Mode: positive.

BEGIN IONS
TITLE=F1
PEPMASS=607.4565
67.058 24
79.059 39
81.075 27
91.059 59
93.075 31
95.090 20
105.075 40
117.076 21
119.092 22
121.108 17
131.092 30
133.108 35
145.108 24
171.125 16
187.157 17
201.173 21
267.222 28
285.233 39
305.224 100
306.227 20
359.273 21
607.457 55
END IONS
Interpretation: Fragments with one fitting formula: 145.108 C5H13N4O+. It comes off at 20.5 min.

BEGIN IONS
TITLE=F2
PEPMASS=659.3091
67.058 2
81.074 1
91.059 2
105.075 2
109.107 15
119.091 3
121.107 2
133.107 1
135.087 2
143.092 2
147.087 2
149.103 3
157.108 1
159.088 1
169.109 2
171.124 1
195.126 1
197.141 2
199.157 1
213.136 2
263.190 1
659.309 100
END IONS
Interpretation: Fragments with one fitting formula: 171.124 C7H15N4O+, 157.108 C6H13N4O+. It comes off at 19.9 min.

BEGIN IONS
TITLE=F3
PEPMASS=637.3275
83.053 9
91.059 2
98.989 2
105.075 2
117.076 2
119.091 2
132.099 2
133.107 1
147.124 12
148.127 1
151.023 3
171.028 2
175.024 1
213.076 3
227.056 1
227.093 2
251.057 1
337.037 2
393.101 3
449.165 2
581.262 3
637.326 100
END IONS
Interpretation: Fragments with one fitting formula: 147.124 C5H15N4O+. It comes off at 19.9 min.

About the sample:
Species: Pseudo-nitzschia multistriata
Acquired on: Bruker Daltonics maXis series
Study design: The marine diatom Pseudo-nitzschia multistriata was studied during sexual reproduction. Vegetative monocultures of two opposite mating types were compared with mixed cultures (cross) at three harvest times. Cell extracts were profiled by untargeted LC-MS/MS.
Material: cell pellet endo-metabolites
Medium: artificial sea water
Data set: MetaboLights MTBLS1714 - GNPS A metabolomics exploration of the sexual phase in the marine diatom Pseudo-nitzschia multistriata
